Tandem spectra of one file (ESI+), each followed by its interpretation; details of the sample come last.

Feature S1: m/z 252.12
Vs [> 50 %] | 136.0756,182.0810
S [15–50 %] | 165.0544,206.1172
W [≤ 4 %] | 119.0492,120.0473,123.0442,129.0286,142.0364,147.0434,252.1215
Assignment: Unknown. Retention time: 189 s.

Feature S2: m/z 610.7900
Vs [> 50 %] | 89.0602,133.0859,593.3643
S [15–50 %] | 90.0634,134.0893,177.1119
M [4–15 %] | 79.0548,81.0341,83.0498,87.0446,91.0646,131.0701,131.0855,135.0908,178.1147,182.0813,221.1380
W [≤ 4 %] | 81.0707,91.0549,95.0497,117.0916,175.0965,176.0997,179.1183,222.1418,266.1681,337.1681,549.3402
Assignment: Small ions: 89.0602 C4H9O2+, 87.0446 C4H7O2+, 83.0498 C5H7O+, 81.0341 C5H5O+, 79.0548 C6H7+. Possible markers: 89.0602 (polyethylene glycol unit). Retention time: 209 s.

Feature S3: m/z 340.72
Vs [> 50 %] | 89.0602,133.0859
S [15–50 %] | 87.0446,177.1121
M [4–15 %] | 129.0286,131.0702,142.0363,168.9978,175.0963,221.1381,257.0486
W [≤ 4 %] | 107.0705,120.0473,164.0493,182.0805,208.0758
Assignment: Small ions: 89.0602 C4H9O2+, 87.0446 C4H7O2+. Possible markers: 89.0602 (polyethylene glycol unit). Retention time: 207 s.

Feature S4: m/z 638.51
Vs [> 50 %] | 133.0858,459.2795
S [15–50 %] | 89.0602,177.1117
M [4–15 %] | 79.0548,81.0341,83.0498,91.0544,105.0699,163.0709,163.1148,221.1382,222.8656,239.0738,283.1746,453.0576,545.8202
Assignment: Small ions: 105.0699 C8H9+, 91.0544 C7H7+, 89.0602 C4H9O2+, 83.0498 C5H7O+, 81.0341 C5H5O+, 79.0548 C6H7+. Possible markers: 89.0602 (polyethylene glycol unit). Retention time: 179 s.

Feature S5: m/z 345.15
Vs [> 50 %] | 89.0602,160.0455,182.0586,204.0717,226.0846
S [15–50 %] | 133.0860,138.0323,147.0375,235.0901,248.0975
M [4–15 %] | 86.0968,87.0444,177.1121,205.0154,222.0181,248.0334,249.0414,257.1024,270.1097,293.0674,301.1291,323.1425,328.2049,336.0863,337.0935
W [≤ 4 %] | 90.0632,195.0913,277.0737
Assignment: Small ions: 89.0602 C4H9O2+, 87.0444 C4H7O2+. Possible markers: 89.0602 (polyethylene glycol unit). Retention time: 207 s.

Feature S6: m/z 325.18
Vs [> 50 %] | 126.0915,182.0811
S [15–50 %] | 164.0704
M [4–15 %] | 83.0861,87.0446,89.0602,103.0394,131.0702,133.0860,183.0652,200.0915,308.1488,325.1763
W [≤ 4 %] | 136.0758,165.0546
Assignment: Small ions: 126.0915 C7H12NO+, 89.0602 C4H9O2+, 87.0446 C4H7O2+, 83.0861 C6H11+. Retention time: 202 s.

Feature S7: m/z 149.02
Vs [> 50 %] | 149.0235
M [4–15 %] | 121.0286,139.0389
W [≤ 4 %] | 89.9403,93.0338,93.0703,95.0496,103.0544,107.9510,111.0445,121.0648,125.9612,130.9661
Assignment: Small ions: 93.0338 C6H5O+. Retention time: 192 s.

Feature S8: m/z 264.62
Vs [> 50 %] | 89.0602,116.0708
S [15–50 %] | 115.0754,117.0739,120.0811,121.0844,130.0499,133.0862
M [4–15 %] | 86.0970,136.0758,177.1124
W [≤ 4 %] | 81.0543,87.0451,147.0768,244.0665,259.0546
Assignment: Not annotated. Retention time: 175 s.

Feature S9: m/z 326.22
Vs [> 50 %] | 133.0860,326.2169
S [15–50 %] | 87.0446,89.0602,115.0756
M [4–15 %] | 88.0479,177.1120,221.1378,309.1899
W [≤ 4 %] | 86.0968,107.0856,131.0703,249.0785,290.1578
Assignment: Small ions: 115.0756 C6H11O2+, 89.0602 C4H9O2+, 87.0446 C4H7O2+. Possible markers: 89.0602 (polyethylene glycol unit). Retention time: 191 s.

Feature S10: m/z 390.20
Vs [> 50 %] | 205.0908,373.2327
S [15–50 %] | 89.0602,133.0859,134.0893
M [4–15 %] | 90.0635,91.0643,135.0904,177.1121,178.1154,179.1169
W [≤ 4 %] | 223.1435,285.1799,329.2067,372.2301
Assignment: Small ions: 89.0602 C4H9O2+. Possible markers: 89.0602 (polyethylene glycol unit). Retention time: 174 s.

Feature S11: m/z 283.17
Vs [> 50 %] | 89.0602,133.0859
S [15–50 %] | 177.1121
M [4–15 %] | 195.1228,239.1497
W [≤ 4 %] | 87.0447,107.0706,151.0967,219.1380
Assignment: Small ions: 89.0602 C4H9O2+. Possible markers: 89.0602 (polyethylene glycol unit). Retention time: 181 s.

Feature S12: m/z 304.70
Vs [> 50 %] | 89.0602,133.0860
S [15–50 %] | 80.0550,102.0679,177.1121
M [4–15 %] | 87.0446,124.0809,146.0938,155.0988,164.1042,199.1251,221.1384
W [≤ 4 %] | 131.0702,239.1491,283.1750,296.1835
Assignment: Small ions: 89.0602 C4H9O2+, 87.0446 C4H7O2+. Possible markers: 89.0602 (polyethylene glycol unit). Retention time: 208 s.

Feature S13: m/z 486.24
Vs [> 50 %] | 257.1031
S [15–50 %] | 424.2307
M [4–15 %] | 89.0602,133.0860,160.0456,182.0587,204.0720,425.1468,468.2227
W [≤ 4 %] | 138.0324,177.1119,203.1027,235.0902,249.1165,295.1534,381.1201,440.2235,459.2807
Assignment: Small ions: 89.0602 C4H9O2+. Retention time: 190 s.

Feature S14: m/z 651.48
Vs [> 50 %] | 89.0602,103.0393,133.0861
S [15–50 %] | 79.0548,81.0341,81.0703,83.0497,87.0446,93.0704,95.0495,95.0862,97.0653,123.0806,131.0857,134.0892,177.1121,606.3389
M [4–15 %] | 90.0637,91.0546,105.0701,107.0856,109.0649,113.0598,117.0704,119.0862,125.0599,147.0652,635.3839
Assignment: Small ions: 131.0857 C10H11+, 125.0599 C7H9O2+, 123.0806 C8H11O+, 119.0862 C9H11+, 117.0704 C9H9+, 113.0598 C6H9O2+, 109.0649 C7H9O+, 107.0856 C8H11+, 105.0701 C8H9+, 103.0393 C4H7O3+, 97.0653 C6H9O+, 95.0862 C7H11+, 95.0495 C6H7O+, 93.0704 C7H9+, 91.0546 C7H7+, 89.0602 C4H9O2+, 87.0446 C4H7O2+, 83.0497 C5H7O+, 81.0703 C6H9+, 81.0341 C5H5O+, 79.0548 C6H7+. Possible markers: 89.0602 (polyethylene glycol unit). Retention time: 208 s.

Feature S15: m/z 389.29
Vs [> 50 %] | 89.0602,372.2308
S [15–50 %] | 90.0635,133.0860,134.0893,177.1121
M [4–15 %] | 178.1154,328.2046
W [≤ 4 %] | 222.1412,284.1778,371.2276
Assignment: Small ions: 89.0602 C4H9O2+. Possible markers: 89.0602 (polyethylene glycol unit). Retention time: 174 s.

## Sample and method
Organism or sample type: Homo sapiens
Instrument: Q Exactive
Sample: method: Q Exactive; material: feces
Dataset: AMG SeedGrant
